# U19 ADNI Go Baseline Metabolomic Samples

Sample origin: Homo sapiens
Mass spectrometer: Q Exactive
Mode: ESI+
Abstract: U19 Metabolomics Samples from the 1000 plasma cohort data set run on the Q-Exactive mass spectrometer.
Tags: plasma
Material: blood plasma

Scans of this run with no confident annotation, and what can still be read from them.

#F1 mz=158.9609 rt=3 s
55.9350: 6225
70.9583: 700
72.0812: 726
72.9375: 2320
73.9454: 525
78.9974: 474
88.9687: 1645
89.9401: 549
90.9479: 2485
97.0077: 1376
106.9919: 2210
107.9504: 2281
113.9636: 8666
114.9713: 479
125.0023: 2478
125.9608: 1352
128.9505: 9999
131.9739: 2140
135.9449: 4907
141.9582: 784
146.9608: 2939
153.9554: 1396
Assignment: Likely inorganic or metal-containing ion.

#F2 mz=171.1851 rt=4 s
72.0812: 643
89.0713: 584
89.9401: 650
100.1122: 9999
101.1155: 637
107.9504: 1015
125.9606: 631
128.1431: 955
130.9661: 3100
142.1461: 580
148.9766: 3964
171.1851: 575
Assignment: Ion C10H23N2+, likely [M+H]+ of C10H22N2; structure open. This scan alone may not settle the call.
Possible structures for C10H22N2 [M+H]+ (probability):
N,N,N',N'-tetraethylethene-1,2-diamine, CCN(C=CN(CC)CC)CC (0.16)
none of these (0.84)
Assigned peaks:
72.0812 = C4H10N+ (C6H13N lost)
100.1122 = C6H14N+ (C4H9N lost)
128.1431 = C8H18N+ (C2H5N lost)
171.1851 = precursor

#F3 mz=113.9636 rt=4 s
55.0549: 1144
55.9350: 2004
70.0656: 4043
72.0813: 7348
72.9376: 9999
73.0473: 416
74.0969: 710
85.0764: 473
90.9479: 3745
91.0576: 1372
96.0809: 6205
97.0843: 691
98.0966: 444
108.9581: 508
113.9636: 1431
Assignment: Probably not a sample metabolite as such: iron adduct ion, FeC2H4NO+. This scan alone may not settle the call.

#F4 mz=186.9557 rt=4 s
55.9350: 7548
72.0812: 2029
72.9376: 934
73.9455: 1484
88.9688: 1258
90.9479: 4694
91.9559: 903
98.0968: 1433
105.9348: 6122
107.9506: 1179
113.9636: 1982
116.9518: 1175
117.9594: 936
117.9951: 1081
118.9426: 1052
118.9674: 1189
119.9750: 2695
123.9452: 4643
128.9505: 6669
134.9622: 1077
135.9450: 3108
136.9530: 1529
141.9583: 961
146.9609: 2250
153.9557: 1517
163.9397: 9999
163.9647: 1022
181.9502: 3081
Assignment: Likely inorganic or metal-containing ion.

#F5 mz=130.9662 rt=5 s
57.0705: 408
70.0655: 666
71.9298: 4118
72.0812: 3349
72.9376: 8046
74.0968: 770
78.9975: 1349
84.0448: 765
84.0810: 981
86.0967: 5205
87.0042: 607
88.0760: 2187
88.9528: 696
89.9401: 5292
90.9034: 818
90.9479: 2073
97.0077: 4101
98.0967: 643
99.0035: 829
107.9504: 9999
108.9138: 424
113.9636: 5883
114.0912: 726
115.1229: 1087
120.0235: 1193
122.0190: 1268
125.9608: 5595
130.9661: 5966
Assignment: Probably not a sample metabolite as such: iron adduct ion, FeC2H5NO2+.

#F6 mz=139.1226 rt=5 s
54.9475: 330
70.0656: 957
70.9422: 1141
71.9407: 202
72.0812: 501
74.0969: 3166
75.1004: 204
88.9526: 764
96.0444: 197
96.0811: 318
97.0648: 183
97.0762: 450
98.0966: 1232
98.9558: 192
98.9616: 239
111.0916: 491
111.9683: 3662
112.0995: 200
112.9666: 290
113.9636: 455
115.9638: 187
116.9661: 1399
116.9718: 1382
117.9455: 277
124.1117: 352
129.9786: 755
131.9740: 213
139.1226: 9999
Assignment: Best ion formula, uncertain: C8H15N2+. The call may need more than this one scan.

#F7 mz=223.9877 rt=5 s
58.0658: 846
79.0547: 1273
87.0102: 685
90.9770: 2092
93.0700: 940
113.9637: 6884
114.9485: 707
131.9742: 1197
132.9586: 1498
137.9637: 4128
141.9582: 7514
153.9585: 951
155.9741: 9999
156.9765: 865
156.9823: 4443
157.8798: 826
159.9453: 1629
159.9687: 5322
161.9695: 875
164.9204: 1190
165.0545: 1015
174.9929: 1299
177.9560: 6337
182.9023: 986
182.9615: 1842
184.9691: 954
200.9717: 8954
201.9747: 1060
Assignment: Likely inorganic or metal-containing ion.

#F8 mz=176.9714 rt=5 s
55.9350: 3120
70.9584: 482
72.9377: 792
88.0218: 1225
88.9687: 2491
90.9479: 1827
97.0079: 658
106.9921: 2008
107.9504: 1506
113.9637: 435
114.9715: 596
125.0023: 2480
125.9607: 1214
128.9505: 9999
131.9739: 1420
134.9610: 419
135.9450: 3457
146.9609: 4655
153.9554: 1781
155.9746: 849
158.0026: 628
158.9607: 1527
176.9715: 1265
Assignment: Likely inorganic or metal-containing ion.

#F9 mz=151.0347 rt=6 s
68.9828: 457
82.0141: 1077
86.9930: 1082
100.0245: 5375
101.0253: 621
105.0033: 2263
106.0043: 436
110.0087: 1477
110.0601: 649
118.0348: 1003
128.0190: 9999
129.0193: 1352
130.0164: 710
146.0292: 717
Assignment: Probably not a sample metabolite as such: magnesium adduct ion, MgC5H7N2O2+.

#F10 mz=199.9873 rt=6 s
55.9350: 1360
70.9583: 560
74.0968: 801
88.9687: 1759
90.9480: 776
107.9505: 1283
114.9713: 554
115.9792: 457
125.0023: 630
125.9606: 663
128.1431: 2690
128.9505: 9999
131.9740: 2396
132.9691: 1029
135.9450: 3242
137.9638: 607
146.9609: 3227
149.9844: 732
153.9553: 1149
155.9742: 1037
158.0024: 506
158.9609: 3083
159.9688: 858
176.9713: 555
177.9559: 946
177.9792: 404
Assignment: Likely inorganic or metal-containing ion.

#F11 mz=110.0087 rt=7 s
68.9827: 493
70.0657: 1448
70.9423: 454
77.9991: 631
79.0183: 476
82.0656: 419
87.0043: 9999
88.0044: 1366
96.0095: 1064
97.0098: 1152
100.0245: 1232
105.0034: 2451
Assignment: Probably not a sample metabolite as such: magnesium adduct ion, MgC3H4NO2+.

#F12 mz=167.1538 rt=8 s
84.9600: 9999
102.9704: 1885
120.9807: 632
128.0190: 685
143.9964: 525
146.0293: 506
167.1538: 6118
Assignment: Best ion formula, uncertain: C10H19N2+. The call may need more than this one scan. Much of the strong signal is not assigned to this ion.

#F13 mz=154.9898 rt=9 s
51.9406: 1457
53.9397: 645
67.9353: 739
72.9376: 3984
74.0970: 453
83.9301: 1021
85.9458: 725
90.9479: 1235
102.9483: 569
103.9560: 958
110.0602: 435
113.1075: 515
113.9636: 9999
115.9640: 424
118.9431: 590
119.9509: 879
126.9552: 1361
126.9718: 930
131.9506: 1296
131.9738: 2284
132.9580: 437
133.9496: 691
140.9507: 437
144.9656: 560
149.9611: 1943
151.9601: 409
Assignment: Likely inorganic or metal-containing ion.

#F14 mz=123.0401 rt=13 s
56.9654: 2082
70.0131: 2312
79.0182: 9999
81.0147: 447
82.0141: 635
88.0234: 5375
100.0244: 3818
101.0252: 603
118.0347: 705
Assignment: Probably not a sample metabolite as such: magnesium adduct ion, MgC4H7N2O+. This scan alone may not settle the call.

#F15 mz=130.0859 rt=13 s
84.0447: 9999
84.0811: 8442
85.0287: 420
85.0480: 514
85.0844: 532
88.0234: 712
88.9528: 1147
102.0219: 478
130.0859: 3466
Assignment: Tentatively Pipecolic acid, O=C(O)C1CCCCN1 (C6H11NO2, [M+H]+). Class: Carboxylic acids and derivatives.
Possible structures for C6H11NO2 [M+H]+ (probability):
Pipecolic acid, O=C(O)C1CCCCN1 (0.68)
none of these (0.32)
Assigned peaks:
84.0447 = C4H6NO+ (C2H6O lost)
84.0811 = C5H10N+ (CH2O2 lost)
85.0287 = C4H5O2+ (C2H7N lost)
130.0859 = precursor

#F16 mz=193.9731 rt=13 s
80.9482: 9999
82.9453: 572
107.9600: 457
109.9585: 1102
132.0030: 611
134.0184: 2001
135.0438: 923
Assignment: Likely inorganic or metal-containing ion.

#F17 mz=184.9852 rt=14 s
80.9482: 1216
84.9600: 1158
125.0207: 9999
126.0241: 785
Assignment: Likely inorganic or metal-containing ion.

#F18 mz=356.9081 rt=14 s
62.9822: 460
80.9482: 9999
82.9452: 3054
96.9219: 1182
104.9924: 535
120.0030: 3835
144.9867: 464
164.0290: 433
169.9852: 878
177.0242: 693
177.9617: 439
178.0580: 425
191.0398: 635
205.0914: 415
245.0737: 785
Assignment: Likely inorganic or metal-containing ion. This scan alone may not settle the call.

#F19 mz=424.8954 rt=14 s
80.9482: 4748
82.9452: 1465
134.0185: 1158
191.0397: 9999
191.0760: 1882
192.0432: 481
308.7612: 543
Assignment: Likely inorganic or metal-containing ion. This scan alone may not settle the call.
